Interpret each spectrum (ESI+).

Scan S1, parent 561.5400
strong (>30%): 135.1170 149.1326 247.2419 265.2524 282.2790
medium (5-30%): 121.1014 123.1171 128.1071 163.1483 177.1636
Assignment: By mass alone: 163.1483 C12H19+, 149.1326 C11H17+, 135.1170 C10H15+, 128.1071 C7H14NO+, 123.1171 C9H15+, 121.1014 C9H13+. Observed at 36.3 min.

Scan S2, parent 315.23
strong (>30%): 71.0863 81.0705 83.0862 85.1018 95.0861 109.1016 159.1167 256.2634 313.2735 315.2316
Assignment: By mass alone: 109.1016 C8H13+, 95.0861 C7H11+, 85.1018 C6H13+, 83.0862 C6H11+, 81.0705 C6H9+, 71.0863 C5H11+. Observed at 36.4 min.

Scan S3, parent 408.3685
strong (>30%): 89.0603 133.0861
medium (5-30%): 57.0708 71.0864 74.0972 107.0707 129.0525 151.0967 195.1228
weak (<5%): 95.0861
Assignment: By mass alone: 107.0707 C4H11O3+, 89.0603 C4H9O2+, 74.0972 C4H12N+, 71.0864 C5H11+. Possible markers: 89.0603 (polyethylene glycol unit). Observed at 36.4 min.

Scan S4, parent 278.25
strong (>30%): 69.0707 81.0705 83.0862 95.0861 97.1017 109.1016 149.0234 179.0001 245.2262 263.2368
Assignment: By mass alone: 109.1016 C8H13+, 97.1017 C7H13+, 95.0861 C7H11+, 83.0862 C6H11+, 81.0705 C6H9+, 69.0707 C5H9+. Observed at 36.4 min.

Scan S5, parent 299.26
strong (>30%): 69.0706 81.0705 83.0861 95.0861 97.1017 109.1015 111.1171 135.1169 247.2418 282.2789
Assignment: By mass alone: 111.1171 C8H15+, 109.1015 C8H13+, 97.1017 C7H13+, 95.0861 C7H11+, 83.0861 C6H11+, 81.0705 C6H9+, 69.0706 C5H9+. Observed at 36.4 min.

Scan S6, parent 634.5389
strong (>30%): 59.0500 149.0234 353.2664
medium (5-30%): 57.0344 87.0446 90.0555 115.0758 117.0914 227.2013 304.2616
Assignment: By mass alone: 117.0914 C6H13O2+, 115.0758 C6H11O2+, 90.0555 C3H8NO2+, 87.0446 C4H7O2+, 59.0500 C3H7O+. Observed at 36.4 min.

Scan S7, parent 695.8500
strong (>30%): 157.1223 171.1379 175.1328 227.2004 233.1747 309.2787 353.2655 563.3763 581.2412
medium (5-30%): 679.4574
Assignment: Unknown. Observed at 36.4 min.

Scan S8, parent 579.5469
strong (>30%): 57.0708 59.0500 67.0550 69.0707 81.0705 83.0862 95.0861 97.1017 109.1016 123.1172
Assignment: By mass alone: 123.1172 C9H15+, 109.1016 C8H13+, 97.1017 C7H13+, 95.0861 C7H11+, 83.0862 C6H11+, 81.0705 C6H9+, 69.0707 C5H9+, 67.0550 C5H7+, 59.0500 C3H7O+. Observed at 36.4 min.

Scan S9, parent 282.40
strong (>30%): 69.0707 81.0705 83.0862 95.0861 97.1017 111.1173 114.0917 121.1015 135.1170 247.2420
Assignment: By mass alone: 81.0705 C6H9+, 69.0707 C5H9+. Observed at 36.4 min.

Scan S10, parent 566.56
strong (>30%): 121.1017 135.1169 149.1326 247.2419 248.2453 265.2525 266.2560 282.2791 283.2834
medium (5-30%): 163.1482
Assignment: By mass alone: 149.1326 C11H17+, 135.1169 C10H15+, 121.1017 C9H13+. Observed at 36.4 min.

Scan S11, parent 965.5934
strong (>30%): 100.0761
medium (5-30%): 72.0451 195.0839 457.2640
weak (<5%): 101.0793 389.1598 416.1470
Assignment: By mass alone: 100.0761 C5H10NO+, 72.0451 C3H6NO+. Observed at 36.5 min.

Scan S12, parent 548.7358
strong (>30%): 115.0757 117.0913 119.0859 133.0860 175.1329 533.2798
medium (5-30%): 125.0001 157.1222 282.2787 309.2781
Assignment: By mass alone: 119.0859 C9H11+, 117.0913 C6H13O2+, 115.0757 C6H11O2+. Observed at 36.5 min.

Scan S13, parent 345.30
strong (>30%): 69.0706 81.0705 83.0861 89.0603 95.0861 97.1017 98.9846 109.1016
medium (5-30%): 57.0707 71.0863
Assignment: By mass alone: 109.1016 C8H13+, 97.1017 C7H13+, 95.0861 C7H11+, 89.0603 C4H9O2+, 83.0861 C6H11+, 81.0705 C6H9+, 71.0863 C5H11+, 69.0706 C5H9+, 57.0707 C4H9+. Possible markers: 89.0603 (polyethylene glycol unit). Observed at 36.5 min.

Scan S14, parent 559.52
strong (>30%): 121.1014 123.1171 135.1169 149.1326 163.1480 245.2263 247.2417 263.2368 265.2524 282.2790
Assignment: By mass alone: 149.1326 C11H17+, 135.1169 C10H15+, 123.1171 C9H15+, 121.1014 C9H13+. Observed at 36.5 min.

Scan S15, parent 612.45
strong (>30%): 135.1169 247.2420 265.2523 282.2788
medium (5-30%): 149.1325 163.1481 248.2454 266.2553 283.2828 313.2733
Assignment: By mass alone: 135.1169 C10H15+. Observed at 36.5 min.

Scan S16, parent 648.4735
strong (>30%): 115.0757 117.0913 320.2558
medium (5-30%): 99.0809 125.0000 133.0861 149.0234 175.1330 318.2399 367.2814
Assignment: By mass alone: 117.0913 C6H13O2+, 115.0757 C6H11O2+, 99.0809 C6H11O+. Observed at 36.6 min.

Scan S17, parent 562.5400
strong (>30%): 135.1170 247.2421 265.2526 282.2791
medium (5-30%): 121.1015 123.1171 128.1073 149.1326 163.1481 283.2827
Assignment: By mass alone: 149.1326 C11H17+, 135.1170 C10H15+, 128.1073 C7H14NO+, 123.1171 C9H15+, 121.1015 C9H13+. Observed at 36.6 min.

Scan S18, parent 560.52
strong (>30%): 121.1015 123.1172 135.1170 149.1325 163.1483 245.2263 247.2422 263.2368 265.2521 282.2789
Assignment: By mass alone: 163.1483 C12H19+, 149.1325 C11H17+, 135.1170 C10H15+, 123.1172 C9H15+, 121.1015 C9H13+. Observed at 36.6 min.

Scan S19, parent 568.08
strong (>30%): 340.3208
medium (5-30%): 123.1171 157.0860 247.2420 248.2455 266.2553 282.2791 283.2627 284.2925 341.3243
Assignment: By mass alone: 123.1171 C9H15+. Observed at 36.6 min.

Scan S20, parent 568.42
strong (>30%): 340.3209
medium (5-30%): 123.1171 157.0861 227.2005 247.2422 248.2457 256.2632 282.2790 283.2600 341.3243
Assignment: By mass alone: 123.1171 C9H15+. Observed at 36.6 min.

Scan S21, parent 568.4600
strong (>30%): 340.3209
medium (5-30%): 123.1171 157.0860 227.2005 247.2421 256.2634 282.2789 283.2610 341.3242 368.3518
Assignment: By mass alone: 123.1171 C9H15+. Observed at 36.6 min.

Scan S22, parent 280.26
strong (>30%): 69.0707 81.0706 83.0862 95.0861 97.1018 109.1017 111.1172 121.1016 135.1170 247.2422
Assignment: By mass alone: 69.0707 C5H9+. Observed at 36.6 min.

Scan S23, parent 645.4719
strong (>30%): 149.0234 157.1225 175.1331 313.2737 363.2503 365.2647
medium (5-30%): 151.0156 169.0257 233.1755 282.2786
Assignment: By mass alone: 169.0257 C6H5N2O4+. Observed at 36.6 min.

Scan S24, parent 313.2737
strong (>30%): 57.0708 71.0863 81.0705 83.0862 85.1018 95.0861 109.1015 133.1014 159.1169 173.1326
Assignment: By mass alone: 109.1015 C8H13+, 95.0861 C7H11+, 85.1018 C6H13+, 83.0862 C6H11+, 81.0705 C6H9+, 71.0863 C5H11+. Observed at 36.6 min.

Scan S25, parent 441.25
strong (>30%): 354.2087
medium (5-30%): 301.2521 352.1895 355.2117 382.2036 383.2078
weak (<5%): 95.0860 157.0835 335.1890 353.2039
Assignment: No confident match or formula. Observed at 36.7 min.

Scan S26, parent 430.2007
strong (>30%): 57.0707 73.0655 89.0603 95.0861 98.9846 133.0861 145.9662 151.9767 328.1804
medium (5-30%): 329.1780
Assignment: By mass alone: 95.0861 C7H11+, 89.0603 C4H9O2+, 73.0655 C4H9O+, 57.0707 C4H9+. Possible markers: 89.0603 (polyethylene glycol unit). Observed at 36.7 min.

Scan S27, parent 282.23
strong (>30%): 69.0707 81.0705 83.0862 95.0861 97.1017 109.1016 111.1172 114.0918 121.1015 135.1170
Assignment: By mass alone: 81.0705 C6H9+, 69.0707 C5H9+. Observed at 36.7 min.

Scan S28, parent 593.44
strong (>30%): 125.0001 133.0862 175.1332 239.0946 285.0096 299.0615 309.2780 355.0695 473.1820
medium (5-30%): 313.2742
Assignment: Unknown. Observed at 36.7 min.

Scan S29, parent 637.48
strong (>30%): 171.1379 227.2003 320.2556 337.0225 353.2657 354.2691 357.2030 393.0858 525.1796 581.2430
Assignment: No annotation. Observed at 36.7 min.

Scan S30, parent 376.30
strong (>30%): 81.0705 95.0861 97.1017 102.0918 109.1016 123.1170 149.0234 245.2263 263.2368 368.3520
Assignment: By mass alone: 123.1170 C9H15+, 109.1016 C8H13+, 102.0918 C5H12NO+, 97.1017 C7H13+, 95.0861 C7H11+, 81.0705 C6H9+. Observed at 36.8 min.

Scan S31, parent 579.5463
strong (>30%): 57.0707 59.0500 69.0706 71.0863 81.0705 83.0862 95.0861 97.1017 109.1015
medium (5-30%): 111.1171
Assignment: By mass alone: 111.1171 C8H15+, 109.1015 C8H13+, 97.1017 C7H13+, 95.0861 C7H11+, 83.0862 C6H11+, 81.0705 C6H9+, 71.0863 C5H11+, 69.0706 C5H9+, 59.0500 C3H7O+, 57.0707 C4H9+. Observed at 36.8 min.

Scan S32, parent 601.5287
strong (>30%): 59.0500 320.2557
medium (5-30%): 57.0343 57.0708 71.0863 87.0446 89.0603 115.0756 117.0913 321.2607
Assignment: By mass alone: 117.0913 C6H13O2+, 115.0756 C6H11O2+, 89.0603 C4H9O2+, 87.0446 C4H7O2+, 71.0863 C5H11+, 59.0500 C3H7O+, 57.0343 C3H5O+. Observed at 36.8 min.

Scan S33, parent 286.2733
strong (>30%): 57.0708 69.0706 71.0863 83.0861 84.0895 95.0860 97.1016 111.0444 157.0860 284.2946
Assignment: By mass alone: 97.1016 C7H13+, 83.0861 C6H11+, 71.0863 C5H11+, 69.0706 C5H9+. Observed at 36.8 min.

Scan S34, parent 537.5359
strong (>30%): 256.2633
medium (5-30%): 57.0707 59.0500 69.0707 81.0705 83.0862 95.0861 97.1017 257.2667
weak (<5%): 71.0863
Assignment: By mass alone: 97.1017 C7H13+, 95.0861 C7H11+, 83.0862 C6H11+, 81.0705 C6H9+, 69.0707 C5H9+, 59.0500 C3H7O+, 57.0707 C4H9+. Observed at 36.8 min.

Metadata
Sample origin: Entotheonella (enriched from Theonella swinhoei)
Acquired on: Q Exactive
Study: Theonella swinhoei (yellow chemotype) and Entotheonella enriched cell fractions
